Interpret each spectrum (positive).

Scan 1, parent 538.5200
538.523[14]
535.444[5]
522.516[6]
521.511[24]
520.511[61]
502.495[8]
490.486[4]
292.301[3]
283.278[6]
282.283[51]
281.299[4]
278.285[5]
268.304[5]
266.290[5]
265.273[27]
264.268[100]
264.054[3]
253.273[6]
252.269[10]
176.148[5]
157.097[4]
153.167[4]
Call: Tentatively the lipid Cer 34:1;O2 (C34H67NO3, [M+H]+). This scan alone may not settle the call. Eluted at 591 s.
Peak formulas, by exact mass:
m/z 252.269 C17H34N+
m/z 264.268 C18H34N+
m/z 278.285 C19H36N+
m/z 520.511 C34H66NO2+ loss of H2O
m/z 538.523 C34H68NO3+ (precursor)

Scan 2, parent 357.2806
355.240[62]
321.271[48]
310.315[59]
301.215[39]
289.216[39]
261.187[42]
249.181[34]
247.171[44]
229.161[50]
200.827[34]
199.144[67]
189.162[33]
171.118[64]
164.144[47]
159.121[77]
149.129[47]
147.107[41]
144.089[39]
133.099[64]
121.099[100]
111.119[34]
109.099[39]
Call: Fragments with one fitting formula: 171.118 C13H15+, 164.144 C11H18N+. Eluted at 591 s.

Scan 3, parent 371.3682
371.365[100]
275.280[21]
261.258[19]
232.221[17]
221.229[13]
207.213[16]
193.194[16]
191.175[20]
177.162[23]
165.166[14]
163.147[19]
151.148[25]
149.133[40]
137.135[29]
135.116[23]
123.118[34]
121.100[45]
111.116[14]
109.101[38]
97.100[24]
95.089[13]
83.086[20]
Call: Best ion formula, uncertain: C27H47+. Eluted at 592 s.

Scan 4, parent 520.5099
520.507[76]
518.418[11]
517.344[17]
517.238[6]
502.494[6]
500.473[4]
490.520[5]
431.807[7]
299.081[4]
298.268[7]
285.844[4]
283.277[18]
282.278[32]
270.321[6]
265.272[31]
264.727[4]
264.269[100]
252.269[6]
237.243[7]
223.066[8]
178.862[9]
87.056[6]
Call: The ion is C34H66NO2+. This scan alone may not settle the call. Eluted at 592 s.
Peak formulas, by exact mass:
m/z 252.269 C17H34N+
m/z 264.269 C18H34N+
m/z 282.278 C18H36NO+
m/z 520.507 C34H66NO2+ (precursor)

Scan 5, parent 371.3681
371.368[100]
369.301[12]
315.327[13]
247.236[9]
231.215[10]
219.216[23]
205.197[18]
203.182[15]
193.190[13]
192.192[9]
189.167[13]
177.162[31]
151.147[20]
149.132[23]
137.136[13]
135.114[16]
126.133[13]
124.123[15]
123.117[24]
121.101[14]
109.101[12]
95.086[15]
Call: Best ion formula, uncertain: C27H47+. Eluted at 593 s.

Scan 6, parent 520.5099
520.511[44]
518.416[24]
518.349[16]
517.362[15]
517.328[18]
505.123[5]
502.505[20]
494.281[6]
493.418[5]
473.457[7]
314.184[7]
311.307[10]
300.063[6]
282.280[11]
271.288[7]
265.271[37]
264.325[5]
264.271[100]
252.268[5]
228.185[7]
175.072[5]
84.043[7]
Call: The ion is C34H66NO2+. Eluted at 593 s.

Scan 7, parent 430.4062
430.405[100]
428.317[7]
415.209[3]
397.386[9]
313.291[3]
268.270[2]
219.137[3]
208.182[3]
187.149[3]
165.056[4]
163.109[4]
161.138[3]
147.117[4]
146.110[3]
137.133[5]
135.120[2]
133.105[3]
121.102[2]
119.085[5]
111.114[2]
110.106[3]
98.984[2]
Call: Best ion formula, uncertain: C29H52NO+. This scan alone may not settle the call. Eluted at 594 s.

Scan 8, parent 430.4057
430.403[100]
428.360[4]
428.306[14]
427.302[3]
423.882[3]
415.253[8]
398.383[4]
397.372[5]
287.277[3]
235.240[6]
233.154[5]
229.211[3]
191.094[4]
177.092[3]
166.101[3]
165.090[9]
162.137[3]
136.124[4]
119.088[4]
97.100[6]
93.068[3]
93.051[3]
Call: Best ion formula, uncertain: C29H52NO+. This scan alone may not settle the call. Eluted at 595 s.

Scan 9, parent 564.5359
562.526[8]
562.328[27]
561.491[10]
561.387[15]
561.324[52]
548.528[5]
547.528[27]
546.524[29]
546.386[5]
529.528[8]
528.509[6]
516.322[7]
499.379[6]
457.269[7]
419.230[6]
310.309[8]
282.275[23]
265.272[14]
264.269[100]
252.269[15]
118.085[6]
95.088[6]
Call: The ion is C36H70NO3+. This scan alone may not settle the call. Eluted at 596 s.

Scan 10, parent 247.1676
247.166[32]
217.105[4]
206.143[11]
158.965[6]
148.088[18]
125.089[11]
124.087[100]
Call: Best ion formula, uncertain: C12H19N6+. This scan alone may not settle the call. Eluted at 597 s.
Peak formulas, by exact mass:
m/z 124.087 C6H10N3+
m/z 247.166 C12H19N6+ (precursor)

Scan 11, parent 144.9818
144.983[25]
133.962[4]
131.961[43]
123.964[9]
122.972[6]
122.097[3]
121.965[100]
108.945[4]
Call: Reads as inorganic or metal-containing ion. Eluted at 597 s.

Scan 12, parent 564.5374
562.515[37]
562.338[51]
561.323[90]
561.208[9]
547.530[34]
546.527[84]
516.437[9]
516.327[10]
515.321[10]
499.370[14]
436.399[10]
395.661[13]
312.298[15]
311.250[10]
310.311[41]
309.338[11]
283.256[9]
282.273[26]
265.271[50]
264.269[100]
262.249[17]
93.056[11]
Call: Likely the lipid Cer 36:2;O2 (C36H69NO3, [M+H]+). Eluted at 597 s.

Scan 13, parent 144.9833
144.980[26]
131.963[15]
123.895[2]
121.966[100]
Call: Best ion formula, uncertain: C5H2N2NaS+. Some main peaks are unassigned, so the spectrum may be mixed. Eluted at 598 s.

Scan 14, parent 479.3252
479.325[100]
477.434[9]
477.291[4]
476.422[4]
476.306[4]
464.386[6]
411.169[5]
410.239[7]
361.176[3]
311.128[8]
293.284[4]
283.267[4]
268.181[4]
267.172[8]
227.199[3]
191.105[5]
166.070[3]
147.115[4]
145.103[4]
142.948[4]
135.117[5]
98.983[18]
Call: Fragments with one fitting formula: 135.117 C10H15+. Eluted at 599 s.

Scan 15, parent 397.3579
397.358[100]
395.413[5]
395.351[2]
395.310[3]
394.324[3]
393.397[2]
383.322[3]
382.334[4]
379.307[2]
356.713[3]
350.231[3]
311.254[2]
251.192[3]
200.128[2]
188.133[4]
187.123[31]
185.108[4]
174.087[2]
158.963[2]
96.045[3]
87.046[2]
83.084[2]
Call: Best ion formula, uncertain: C27H45N2+. Class: Azoles. Eluted at 601 s.
Peak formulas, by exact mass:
m/z 185.108 C12H13N2+
m/z 187.123 C12H15N2+
m/z 382.334 C26H42N2+•
m/z 397.358 C27H45N2+ (precursor)

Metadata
Organism: Homo sapiens
Acquired on: maXis impact HD
Study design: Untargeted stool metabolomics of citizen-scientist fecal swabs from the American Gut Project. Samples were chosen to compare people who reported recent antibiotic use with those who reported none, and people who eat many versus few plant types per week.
Extract: 90% ethanol-water
Material: stool (fecal swab)
Method: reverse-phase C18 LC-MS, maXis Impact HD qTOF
Title: American Gut Phase 1 - Metabolomics
Tags: human, stool, fecal, metabolome
Repository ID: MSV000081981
